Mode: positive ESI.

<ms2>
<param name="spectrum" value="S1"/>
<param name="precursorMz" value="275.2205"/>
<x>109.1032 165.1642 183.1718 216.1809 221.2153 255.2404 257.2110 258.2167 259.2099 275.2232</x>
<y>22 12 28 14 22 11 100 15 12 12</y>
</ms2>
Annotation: Likely the lipid MG 12:0 (C15H30O4, [M+H]+). Observed at 5.8 min.

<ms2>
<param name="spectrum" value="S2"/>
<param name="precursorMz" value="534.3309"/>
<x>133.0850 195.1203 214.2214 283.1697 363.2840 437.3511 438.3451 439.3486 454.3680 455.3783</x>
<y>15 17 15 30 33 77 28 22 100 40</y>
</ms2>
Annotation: Best ion formula, uncertain: C23H52NO10S+. A better scan would help confirm this. Observed at 5.6 min.

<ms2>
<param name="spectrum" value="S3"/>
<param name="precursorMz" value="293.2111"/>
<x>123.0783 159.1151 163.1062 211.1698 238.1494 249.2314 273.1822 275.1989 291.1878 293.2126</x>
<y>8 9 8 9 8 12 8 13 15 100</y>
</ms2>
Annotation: Best ion formula, uncertain: C18H29O3+. Observed at 5.7 min.

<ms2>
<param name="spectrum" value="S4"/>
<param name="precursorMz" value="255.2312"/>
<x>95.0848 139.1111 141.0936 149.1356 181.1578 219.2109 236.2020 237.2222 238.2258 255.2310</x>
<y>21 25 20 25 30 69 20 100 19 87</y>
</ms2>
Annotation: Ion formula C16H31O2+; adduct and structure open. Observed at 5.7 min.

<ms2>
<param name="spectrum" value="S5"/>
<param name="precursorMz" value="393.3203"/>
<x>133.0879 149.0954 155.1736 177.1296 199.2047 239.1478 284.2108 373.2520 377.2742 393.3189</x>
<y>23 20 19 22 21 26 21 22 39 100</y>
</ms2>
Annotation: Ion formula C21H45O6+; adduct and structure open. A better scan would help confirm this. Some main peaks are unassigned, so the spectrum may be mixed. Observed at 5.6 min.

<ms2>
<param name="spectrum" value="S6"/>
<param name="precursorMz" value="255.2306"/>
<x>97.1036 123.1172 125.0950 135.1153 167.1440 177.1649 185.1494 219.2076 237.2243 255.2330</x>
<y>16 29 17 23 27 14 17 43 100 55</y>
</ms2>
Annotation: Likely formula C16H30O2 ([M+H]+, ion C16H31O2+). Observed at 5.7 min.

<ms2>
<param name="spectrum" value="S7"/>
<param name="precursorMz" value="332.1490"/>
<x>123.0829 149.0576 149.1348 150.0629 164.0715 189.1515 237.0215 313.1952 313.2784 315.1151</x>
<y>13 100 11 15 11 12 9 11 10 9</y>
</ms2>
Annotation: Ion formula C18H22NO5+; adduct and structure open. Some main peaks are unassigned, so the spectrum may be mixed. Observed at 5.5 min.

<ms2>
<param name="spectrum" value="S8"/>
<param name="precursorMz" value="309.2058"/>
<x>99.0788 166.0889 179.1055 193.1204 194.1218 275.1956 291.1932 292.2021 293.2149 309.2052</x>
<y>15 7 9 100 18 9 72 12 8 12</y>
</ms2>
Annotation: Ion formula C18H29O4+; adduct and structure open. Some main peaks are unassigned, so the spectrum may be mixed. Observed at 5.8 min.

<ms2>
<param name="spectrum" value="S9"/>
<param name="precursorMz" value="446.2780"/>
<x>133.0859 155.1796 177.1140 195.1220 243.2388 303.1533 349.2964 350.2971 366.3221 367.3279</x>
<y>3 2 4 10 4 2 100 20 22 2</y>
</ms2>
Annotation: [M+NH4]+ of C19H40O8S; a weak lead is CCCCCCCCCCCOCCOCCOCCOCCOS(=O)(=O)O or something close to it. Class: Organic sulfuric acids and derivatives. Observed at 5.5 min.
Candidates for C19H40O8S [M+NH4]+, with the chance of each: CCCCCCCCCCCOCCOCCOCCOCCOS(=O)(=O)O, p=0.61; something else, p=0.39
Peaks: 195.1220 = C8H19O5+; 349.2964 = C19H41O5+ (H3NO3S lost)

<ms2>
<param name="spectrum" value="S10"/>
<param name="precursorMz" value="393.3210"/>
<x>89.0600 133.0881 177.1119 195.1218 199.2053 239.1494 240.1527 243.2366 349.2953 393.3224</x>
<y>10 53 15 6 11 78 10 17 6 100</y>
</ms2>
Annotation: Likely formula C21H44O6 ([M+H]+, ion C21H45O6+). Class: Organooxygen compounds. A better scan would help confirm this. Observed at 5.5 min.
Candidates for C21H44O6 [M+H]+, with the chance of each: 2-[2-[2-[2-(2-undecoxyethoxy)ethoxy]ethoxy]ethoxy]ethanol, CCCCCCCCCCCOCCOCCOCCOCCOCCO, p=0.32; something else, p=0.68
Peaks: 195.1218 = C8H19O5+; 199.2053 = C13H27O+; 239.1494 = C10H23O6+; 349.2953 = C19H41O5+ (C2H4O lost); 393.3224 = C21H45O6+ precursor

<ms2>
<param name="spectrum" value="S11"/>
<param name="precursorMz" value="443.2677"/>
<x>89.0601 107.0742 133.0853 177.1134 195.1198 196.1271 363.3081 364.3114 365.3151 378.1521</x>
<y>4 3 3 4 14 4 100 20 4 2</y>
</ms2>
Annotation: [M+H]+ of C20H42O8S; probably CCCCCCCCCCCCOCCOCCOCCOCCOS(=O)(=O)O or a near isomer. Class: Organic sulfuric acids and derivatives. Observed at 5.8 min.
Candidates for C20H42O8S [M+H]+, with the chance of each: CCCCCCCCCCCCOCCOCCOCCOCCOS(=O)(=O)O, p=0.74; something else, p=0.26
Peaks: 195.1198 = C12H19S+; 363.3081 = C20H43O5+ (SO3 lost)

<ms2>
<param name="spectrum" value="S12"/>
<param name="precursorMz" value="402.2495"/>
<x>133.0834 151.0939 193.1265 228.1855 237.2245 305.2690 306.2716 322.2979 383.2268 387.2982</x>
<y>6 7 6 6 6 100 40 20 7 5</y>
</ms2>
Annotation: Likely formula C17H36O7S ([M+NH4]+, ion C17H40NO7S+). Class: Organic sulfuric acids and derivatives. This ion alone may not settle the call. Observed at 5.4 min.
Peaks: 193.1265 = C9H21O2S+; 305.2690 = C17H37O4+ (H3NO3S lost)

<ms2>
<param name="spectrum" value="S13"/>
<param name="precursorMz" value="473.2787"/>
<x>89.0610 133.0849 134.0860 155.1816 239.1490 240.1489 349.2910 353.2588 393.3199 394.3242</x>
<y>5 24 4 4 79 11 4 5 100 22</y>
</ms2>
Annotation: Best ion formula, uncertain: C21H45O9S+. This ion alone may not settle the call. Observed at 5.5 min.
Peaks: 133.0849 = C6H13O3+; 239.1490 = C10H23O6+; 393.3199 = C21H45O6+ (SO3 lost)

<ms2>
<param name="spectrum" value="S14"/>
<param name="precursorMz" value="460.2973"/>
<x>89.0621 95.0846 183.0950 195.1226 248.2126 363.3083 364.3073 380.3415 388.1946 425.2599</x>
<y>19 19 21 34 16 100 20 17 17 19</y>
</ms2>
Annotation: Best ion formula, uncertain: C20H46NO8S+. A better scan would help confirm this. Observed at 5.8 min.
Candidates for C20H42O8S [M+NH4]+, with the chance of each: CCCCCCCCCCCCOCCOCCOCCOCCOS(=O)(=O)O, p=0.39; something else, p=0.61
Peaks: 95.0846 = C7H11+; 195.1226 = C8H19O5+; 363.3083 = C20H43O5+ (H3NO3S lost); 364.3073 = C19H42NO5+ (CH4O3S lost)

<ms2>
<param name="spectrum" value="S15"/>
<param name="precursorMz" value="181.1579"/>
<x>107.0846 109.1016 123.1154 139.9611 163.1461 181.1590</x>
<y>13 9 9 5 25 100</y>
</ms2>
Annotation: Likely formula C12H20O ([M+H]+, ion C12H21O+). Observed at 5.8 min.
Candidates for C12H20O [M+H]+, with the chance of each: 4a,8-dimethyl-3,4,5,6,7,8-hexahydro-2H-naphthalen-2-ol, CC1CCCC2(C)CCC(O)C=C12, p=0.14; 4,8a-dimethyl-1,2,3,4,7,8-hexahydronaphthalen-4a-ol, CC1CCCC2(C)CCC=CC12O, p=0.07; 4,4a-dimethyl-3,4,5,6,7,8-hexahydro-2H-naphthalen-2-ol, CC1CC(O)C=C2CCCCC21C, p=0.06; something else, p=0.73
Peaks: 107.0846 = C8H11+ (C4H10O lost); 109.1016 = C8H13+ (C4H8O lost); 123.1154 = C9H15+ (C3H6O lost); 181.1590 = C12H21O+ precursor

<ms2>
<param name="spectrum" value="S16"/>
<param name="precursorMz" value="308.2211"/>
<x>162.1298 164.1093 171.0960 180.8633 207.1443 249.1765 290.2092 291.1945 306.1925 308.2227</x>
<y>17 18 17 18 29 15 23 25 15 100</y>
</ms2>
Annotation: Best ion formula, uncertain: C18H30NO3+. Observed at 5.7 min.

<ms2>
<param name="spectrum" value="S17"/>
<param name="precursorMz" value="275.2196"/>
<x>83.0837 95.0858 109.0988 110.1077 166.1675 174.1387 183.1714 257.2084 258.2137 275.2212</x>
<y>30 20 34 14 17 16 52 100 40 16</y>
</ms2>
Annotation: Ion formula C15H31O4+; adduct and structure open. A better scan would help confirm this. Some main peaks are unassigned, so the spectrum may be mixed. Observed at 5.7 min.

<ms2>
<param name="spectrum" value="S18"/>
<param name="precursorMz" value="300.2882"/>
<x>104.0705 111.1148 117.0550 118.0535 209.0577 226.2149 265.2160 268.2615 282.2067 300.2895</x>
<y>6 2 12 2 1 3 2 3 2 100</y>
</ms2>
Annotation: Likely formula C18H37NO2 ([M+H]+, ion C18H38NO2+). Observed at 5.6 min.

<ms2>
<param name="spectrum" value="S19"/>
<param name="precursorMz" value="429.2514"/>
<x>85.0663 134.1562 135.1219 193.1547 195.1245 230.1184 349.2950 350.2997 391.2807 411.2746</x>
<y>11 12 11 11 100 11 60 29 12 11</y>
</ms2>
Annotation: Ion formula C19H41O8S+; adduct and structure open. A better scan would help confirm this. Observed at 5.4 min.

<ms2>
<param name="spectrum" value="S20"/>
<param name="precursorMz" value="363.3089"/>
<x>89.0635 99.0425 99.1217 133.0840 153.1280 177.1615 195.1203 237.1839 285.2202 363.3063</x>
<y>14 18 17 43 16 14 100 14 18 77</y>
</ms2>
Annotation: Small ions: 153.1280 C10H17O+. Observed at 5.8 min.

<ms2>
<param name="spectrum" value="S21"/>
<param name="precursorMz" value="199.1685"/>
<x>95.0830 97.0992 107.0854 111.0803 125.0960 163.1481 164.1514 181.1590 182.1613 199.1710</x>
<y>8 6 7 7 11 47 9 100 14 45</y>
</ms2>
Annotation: [M+H]+ of C12H22O2; probably gamma-Dodecalactone, CCCCCCCCC1CCC(=O)O1 or a near isomer. Class: Lactones. Observed at 5.8 min.
Candidates for C12H22O2 [M+H]+, with the chance of each: 5-Dodecanolide, CCCCCCCC1CCCC(=O)O1, p=0.30; gamma-Dodecalactone, CCCCCCCCC1CCC(=O)O1, p=0.09; 7-Hexyloxepan-2-one, CCCCCCC1CCCCC(=O)O1, p=0.09; something else, p=0.52
Peaks: 107.0854 = C8H11+ (C4H12O2 lost); 111.0803 = C7H11O+ (C5H12O lost); 125.0960 = C8H13O+ (C4H10O lost); 163.1481 = C12H19+ (2 H2O lost); 181.1590 = C12H21O+ (H2O lost); 199.1710 = C12H23O2+ precursor

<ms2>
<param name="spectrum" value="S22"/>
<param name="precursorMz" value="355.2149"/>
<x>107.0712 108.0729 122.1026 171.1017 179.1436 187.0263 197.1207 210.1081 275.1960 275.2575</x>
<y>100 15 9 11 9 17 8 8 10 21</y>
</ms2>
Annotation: [M+H]+ of C16H34O6S; probably 2-(2-dodecoxyethoxy)ethyl hydrogen sulfate, CCCCCCCCCCCCOCCOCCOS(=O)(=O)O or a near isomer. A better scan would help confirm this. Observed at 5.7 min.
Candidates for C16H34O6S [M+H]+, with the chance of each: 2-(2-dodecoxyethoxy)ethyl hydrogen sulfate, CCCCCCCCCCCCOCCOCCOS(=O)(=O)O, p=0.71; something else, p=0.29
Peaks: 107.0712 = C4H11O3+; 171.1017 = C9H15O3+; 179.1436 = C12H19O+; 187.0263 = C4H11O6S+; 275.2575 = C16H35O3+ (SO3 lost)

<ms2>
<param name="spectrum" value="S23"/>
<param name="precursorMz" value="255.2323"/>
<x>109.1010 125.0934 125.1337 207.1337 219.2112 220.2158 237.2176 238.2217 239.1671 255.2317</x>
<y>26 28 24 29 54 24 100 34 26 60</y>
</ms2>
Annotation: Best ion formula, uncertain: C16H31O2+. Some main peaks are unassigned, so the spectrum may be mixed. Observed at 5.7 min.

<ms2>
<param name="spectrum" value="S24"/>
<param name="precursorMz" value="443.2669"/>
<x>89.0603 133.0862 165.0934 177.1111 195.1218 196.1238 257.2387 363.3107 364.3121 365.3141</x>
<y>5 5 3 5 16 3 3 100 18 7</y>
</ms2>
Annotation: [M+H]+ of C20H42O8S; probably CCCCCCCCCCCCOCCOCCOCCOCCOS(=O)(=O)O or a near isomer. Observed at 5.7 min.
Candidates for C20H42O8S [M+H]+, with the chance of each: CCCCCCCCCCCCOCCOCCOCCOCCOS(=O)(=O)O, p=0.74; something else, p=0.26
Peaks: 89.0603 = C4H9O2+; 133.0862 = C6H13O3+; 177.1111 = C8H17O4+; 195.1218 = C8H19O5+; 363.3107 = C20H43O5+ (SO3 lost)

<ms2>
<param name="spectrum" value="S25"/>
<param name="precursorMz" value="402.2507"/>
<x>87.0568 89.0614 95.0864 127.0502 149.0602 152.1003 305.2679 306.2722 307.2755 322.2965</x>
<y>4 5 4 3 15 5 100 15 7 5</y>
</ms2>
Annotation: Likely formula C17H36O7S ([M+NH4]+, ion C17H40NO7S+). A better scan would help confirm this. Observed at 5.4 min.
Candidates for C17H36O7S [M+NH4]+, with the chance of each: 2-[2-(2-undecoxyethoxy)ethoxy]ethyl hydrogen sulfate, CCCCCCCCCCCOCCOCCOCCOS(=O)(=O)O, p=0.34; something else, p=0.66
Peaks: 149.0602 = C9H9O2+; 305.2679 = C17H37O4+ (H3NO3S lost)

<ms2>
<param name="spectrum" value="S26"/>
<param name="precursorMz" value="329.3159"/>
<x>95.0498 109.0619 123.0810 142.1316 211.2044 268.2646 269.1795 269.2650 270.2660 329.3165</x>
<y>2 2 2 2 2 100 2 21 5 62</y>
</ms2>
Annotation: Likely formula C19H40N2O2 ([M+H]+, ion C19H41N2O2+). A better scan would help confirm this. Observed at 5.5 min.
Candidates for C19H40N2O2 [M+H]+, with the chance of each: N,N-dimethyl-3-(tetradecanoylamino)propan-1-amine oxide, CCCCCCCCCCCCCC(=O)NCCC[N+](C)(C)[O-], p=0.42; something else, p=0.58
Peaks: 268.2646 = C17H34NO+ (C2H7NO lost); 329.3165 = C19H41N2O2+ precursor

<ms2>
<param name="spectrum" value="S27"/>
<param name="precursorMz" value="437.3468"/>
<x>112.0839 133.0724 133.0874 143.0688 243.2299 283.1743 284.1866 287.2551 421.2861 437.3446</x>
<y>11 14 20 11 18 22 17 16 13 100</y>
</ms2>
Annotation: Best ion formula, uncertain: C23H49O7+. A better scan would help confirm this. Observed at 5.6 min.

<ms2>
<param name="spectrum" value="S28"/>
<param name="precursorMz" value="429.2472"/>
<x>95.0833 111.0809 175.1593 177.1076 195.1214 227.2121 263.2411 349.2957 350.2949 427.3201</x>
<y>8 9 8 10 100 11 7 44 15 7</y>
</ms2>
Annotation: Likely formula C19H40O8S ([M+H]+, ion C19H41O8S+). A better scan would help confirm this. Observed at 5.4 min.
Candidates for C19H40O8S [M+H]+, with the chance of each: CCCCCCCCCCCOCCOCCOCCOCCOS(=O)(=O)O, p=0.43; something else, p=0.57
Peaks: 111.0809 = C7H11O+; 349.2957 = C19H41O5+ (SO3 lost)

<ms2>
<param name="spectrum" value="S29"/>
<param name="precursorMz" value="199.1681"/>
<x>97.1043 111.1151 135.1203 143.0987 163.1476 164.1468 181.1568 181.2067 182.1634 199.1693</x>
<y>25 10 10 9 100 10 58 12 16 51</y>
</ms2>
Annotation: Ion formula C12H23O2+; adduct and structure open. A better scan would help confirm this. Observed at 5.8 min.

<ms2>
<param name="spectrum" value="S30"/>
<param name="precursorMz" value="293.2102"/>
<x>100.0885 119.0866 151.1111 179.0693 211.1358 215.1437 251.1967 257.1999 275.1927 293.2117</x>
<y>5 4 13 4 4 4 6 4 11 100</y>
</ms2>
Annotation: Best ion formula, uncertain: C18H29O3+. Observed at 5.7 min.

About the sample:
Sample origin: Homo sapiens
MS platform: maXis
Study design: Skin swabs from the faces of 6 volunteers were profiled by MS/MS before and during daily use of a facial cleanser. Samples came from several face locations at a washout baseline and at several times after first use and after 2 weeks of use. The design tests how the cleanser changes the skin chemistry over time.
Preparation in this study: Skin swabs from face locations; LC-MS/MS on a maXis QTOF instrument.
Time: day 1, 24 hours after first use
Treatment: Colgate facial cleanser
Material: facial skin swab
Title: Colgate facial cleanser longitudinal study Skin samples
